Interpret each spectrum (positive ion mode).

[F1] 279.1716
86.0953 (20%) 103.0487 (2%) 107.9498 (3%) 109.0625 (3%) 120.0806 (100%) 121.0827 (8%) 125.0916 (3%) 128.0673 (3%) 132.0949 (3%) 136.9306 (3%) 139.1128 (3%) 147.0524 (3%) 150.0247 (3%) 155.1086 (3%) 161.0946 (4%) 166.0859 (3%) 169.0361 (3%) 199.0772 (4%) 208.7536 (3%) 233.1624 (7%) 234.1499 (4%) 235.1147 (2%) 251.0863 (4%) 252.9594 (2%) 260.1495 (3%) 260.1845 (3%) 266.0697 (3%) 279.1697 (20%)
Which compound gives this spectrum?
Ion C15H23N2O3+, likely [M+H]+ of C15H22N2O3; structure open. This scan alone may not settle the call. tR 2.5 min.
Ranked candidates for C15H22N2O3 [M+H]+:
- H-Leu-Phe-OH, CC(C)CC(N)C(=O)NC(Cc1ccccc1)C(=O)O, p=0.13
- H-Ile-Phe, CCC(C)C(N)C(=O)NC(Cc1ccccc1)C(=O)O, p=0.05
- something else, p=0.82
Assigned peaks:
- 86.0953 C5H12N+
- 120.0806 C8H10N+
- 234.1499 C14H20NO2+
- 279.1697 C15H23N2O3+ precursor

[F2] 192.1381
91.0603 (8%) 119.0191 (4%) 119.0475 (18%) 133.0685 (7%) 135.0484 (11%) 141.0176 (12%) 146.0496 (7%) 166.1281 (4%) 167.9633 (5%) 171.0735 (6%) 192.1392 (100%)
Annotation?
Ion formula probably C12H18NO+. tR 3.3 min.

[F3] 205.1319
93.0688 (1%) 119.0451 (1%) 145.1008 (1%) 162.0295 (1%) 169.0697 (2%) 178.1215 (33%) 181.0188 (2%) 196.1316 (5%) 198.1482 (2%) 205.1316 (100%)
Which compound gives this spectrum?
Ion formula probably C10H18N2NaO+. This scan alone may not settle the call. tR 2.8 min.

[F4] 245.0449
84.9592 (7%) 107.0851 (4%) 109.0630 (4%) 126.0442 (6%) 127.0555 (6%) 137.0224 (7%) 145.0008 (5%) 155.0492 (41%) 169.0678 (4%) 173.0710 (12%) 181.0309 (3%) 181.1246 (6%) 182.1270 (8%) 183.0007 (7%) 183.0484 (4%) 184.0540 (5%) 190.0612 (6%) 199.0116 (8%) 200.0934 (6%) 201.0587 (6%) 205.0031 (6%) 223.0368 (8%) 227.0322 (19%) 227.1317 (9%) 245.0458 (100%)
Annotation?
Composition C13H9O5+; not identified further. tR 2.7 min.

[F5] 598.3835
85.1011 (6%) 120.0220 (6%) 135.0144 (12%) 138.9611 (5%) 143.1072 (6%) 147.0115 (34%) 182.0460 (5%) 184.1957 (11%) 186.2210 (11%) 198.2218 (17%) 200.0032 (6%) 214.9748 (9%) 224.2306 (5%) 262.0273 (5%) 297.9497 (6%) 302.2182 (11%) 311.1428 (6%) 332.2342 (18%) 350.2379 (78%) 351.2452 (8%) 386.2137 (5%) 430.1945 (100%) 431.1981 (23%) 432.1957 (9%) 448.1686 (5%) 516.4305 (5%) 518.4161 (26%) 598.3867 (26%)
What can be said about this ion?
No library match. No confident formula. Precursor loses HPO3 to 518.4161. By mass alone: 143.1072 C8H15O2+, 85.1011 C6H13+. tR 3.7 min.

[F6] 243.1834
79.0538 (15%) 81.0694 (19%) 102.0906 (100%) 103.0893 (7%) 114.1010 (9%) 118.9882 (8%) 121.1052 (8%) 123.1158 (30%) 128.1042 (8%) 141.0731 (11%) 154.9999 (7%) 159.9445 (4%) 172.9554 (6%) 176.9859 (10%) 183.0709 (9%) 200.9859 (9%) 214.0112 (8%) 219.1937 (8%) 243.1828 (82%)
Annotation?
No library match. No confident formula. By mass alone: 81.0694 C6H9+, 79.0538 C6H7+. tR 2.5 min.

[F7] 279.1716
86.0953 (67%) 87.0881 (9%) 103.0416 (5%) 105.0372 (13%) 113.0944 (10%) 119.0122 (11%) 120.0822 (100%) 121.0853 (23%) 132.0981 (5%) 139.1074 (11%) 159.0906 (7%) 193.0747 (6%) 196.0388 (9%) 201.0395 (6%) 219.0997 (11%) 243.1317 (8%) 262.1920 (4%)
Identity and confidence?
Composition C15H23N2O3+; not identified further. This scan alone may not settle the call. tR 2.5 min.

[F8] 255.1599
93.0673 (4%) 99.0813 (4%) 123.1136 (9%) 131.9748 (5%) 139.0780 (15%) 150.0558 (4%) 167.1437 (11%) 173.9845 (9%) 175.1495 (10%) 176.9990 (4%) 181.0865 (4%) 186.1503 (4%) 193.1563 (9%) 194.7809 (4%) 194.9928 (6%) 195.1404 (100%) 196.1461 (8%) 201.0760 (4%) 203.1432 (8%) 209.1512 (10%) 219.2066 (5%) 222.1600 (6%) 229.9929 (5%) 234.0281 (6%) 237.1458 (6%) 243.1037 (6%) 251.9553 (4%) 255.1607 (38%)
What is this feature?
Composition C14H23O4+; not identified further. This scan alone may not settle the call. Some main peaks are unassigned, so the spectrum may be mixed. tR 3.4 min.

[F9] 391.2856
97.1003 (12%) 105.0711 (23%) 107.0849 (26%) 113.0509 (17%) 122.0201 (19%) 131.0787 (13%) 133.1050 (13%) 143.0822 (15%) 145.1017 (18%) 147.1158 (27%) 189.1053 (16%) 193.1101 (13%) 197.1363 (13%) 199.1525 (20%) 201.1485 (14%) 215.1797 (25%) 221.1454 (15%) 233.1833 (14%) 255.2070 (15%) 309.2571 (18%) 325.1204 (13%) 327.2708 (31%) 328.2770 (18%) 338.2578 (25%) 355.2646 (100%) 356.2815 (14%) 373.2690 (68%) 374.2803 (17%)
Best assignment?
Composition C24H39O4+; not identified further. Some main peaks are unassigned, so the spectrum may be mixed. tR 3.7 min.

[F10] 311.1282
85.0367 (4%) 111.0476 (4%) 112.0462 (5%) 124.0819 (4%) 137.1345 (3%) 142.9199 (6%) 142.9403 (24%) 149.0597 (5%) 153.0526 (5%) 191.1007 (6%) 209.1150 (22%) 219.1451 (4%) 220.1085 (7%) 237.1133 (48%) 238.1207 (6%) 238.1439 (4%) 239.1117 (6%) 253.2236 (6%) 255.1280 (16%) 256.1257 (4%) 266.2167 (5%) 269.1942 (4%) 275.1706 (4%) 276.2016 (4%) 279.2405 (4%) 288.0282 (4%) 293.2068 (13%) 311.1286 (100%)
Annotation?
Ion formula probably C19H19O4+. tR 3.7 min.

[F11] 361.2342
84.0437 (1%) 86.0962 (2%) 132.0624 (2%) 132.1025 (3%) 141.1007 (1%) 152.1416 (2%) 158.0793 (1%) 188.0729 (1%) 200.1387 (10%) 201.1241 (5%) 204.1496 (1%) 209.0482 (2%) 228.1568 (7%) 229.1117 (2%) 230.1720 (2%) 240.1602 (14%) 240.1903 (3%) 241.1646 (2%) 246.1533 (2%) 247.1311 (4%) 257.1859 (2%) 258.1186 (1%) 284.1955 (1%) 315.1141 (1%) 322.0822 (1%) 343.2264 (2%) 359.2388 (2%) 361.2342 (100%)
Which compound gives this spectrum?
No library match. No confident formula. By mass alone: 132.1025 C6H14NO2+, 86.0962 C5H12N+, 84.0437 C4H6NO+. tR 2.5 min.

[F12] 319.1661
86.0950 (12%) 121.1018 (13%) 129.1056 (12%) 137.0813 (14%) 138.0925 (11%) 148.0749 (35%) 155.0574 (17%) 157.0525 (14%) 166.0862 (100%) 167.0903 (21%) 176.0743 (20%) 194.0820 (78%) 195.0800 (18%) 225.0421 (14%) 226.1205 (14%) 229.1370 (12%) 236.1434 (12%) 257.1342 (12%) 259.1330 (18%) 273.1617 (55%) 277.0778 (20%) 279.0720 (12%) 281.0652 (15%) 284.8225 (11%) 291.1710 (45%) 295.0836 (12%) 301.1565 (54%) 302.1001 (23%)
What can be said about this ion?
Ion C17H23N2O4+, likely [M+H]+ of C17H22N2O4; structure open. tR 2.8 min.
Ranked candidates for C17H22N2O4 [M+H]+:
- CCc1c(Cc2[nH]c(C(=O)O)c(C)c2CC)[nH]c(C(=O)O)c1C, p=0.15
- something else, p=0.85
Assigned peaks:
- 121.1018 C9H13+
- 137.0813 C5H13O4+
- 148.0749 C9H10NO+
- 155.0574 C7H9NO3+•
- 157.0525 C10H7NO+•
- 166.0862 C9H12NO2+
- 194.0820 C10H12NO3+
- 195.0800 C14H11O+
- 226.1205 C12H18O4+•
- 259.1330 C16H19O3+
- 291.1710 C16H23N2O3+

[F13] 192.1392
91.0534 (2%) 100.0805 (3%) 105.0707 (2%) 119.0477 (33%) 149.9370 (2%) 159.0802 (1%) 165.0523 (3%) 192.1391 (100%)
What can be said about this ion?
Composition C12H18NO+; not identified further. This scan alone may not settle the call. tR 3.3 min.

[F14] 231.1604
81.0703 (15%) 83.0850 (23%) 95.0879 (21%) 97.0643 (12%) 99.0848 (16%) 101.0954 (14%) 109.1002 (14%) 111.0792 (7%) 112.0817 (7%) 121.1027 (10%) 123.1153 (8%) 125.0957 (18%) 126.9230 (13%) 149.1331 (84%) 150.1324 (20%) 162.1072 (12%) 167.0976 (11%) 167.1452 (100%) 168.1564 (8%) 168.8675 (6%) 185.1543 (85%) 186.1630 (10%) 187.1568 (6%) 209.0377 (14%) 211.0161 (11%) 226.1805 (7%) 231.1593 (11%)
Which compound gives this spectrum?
Composition C12H23O4+; not identified further. tR 3.2 min.
Assigned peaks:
- 81.0703 C6H9+
- 83.0850 C6H11+
- 97.0643 C6H9O+
- 101.0954 C6H13O+
- 109.1002 C8H13+
- 111.0792 C7H11O+
- 125.0957 C8H13O+
- 149.1331 C11H17+
- 185.1543 C11H21O2+
- 231.1593 C12H23O4+ precursor

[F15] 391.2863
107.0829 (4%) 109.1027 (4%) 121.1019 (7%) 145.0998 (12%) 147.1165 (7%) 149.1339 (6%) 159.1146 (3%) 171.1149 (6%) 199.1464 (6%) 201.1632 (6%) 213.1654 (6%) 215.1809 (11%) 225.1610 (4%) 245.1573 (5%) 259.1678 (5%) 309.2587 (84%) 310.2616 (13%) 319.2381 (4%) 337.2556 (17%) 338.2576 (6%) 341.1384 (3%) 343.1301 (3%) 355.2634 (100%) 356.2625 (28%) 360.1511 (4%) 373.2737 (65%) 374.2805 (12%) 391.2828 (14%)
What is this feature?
[M+H]+ of C24H38O4; best candidate, uncertain: 12-Ketolithocholic acid, CC(CCC(=O)O)C1CCC2C3CCC4CC(O)CCC4(C)C3CC(=O)C12C. tR 3.9 min.
Ranked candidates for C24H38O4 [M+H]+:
- 12-Ketolithocholic acid, CC(CCC(=O)O)C1CCC2C3CCC4CC(O)CCC4(C)C3CC(=O)C12C, p=0.59
- CC(CCC(=O)O)C1CCC2C3CCC4CCCCC4(C)C3C(=O)C(O)C12C, p=0.07
- 3beta-Hydroxy-11-oxo-5beta-cholan-24-oic Acid, CC(CCC(=O)O)C1CCC2C3CCC4CC(O)CCC4(C)C3C(=O)CC12C, p=0.04
- 3a,7k-chenodeoxy-cholic-acid, CC(CCC(=O)O)C1CCC2C3C(=O)CC4CC(O)CCC4(C)C3CCC12C, p=0.04
- 7beta-Hydroxy-12-oxo-5beta-cholan-24-oic Acid, CC(CCC(=O)O)C1CCC2C3C(O)CC4CCCCC4(C)C3CC(=O)C12C, p=0.04
- something else, p=0.22
Assigned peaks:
- 121.1019 C9H13+
- 147.1165 C11H15+
- 201.1632 C15H21+
- 259.1678 C17H23O2+
- 309.2587 C23H33+
- 355.2634 C24H35O2+
- 373.2737 C24H37O3+
- 374.2805 C24H38O3+•
- 391.2828 C24H39O4+ precursor

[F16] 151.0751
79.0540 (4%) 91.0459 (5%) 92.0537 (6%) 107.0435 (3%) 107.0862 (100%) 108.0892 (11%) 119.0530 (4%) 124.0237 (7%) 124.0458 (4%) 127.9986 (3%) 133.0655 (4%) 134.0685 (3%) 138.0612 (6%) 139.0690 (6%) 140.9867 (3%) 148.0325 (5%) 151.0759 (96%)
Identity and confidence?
Ion C9H11O2+, likely [M+H]+ of C9H10O2; structure open. This scan alone may not settle the call. tR 3.1 min.
Assigned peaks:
- 79.0540 C6H7+
- 107.0862 C8H11+
- 151.0759 C9H11O2+ precursor

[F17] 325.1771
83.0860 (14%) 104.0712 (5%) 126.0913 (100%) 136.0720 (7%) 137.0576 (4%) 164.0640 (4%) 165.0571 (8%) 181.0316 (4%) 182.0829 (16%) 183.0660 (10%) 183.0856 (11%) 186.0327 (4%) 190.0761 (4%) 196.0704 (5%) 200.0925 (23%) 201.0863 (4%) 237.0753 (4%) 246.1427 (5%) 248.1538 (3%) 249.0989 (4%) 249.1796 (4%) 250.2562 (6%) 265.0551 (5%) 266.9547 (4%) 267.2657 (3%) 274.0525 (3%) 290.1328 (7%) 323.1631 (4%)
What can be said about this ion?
Ion formula probably C16H25N2O5+. tR 2.6 min.
Assigned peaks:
- 83.0860 C6H11+
- 104.0712 C4H10NO2+
- 126.0913 C7H12NO+
- 183.0660 C9H11O4+
- 200.0925 C9H14NO4+
- 201.0863 C8H13N2O4+
- 237.0753 C12H13O5+

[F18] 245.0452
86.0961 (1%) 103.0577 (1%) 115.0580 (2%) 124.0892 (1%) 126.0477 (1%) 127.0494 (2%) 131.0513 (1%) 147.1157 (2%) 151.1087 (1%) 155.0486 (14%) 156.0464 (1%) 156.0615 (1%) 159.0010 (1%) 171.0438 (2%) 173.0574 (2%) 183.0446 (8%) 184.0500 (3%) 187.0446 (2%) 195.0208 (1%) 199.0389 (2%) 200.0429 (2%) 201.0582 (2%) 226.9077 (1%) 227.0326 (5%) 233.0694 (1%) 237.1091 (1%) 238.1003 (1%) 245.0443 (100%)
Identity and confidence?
Ion C13H9O5+, likely [M+H]+ of C13H8O5; structure open. This scan alone may not settle the call. tR 2.7 min.
Assigned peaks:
- 155.0486 C11H7O+
- 171.0438 C11H7O2+
- 183.0446 C12H7O2+
- 199.0389 C12H7O3+
- 227.0326 C13H7O4+
- 245.0443 C13H9O5+ precursor

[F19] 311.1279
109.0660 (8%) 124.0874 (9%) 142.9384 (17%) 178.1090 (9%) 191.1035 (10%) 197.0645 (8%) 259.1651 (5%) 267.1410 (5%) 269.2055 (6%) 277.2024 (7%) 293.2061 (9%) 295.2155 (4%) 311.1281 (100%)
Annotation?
Ion formula probably C19H19O4+. This spectrum alone may not be enough to confirm it. tR 3.6 min.
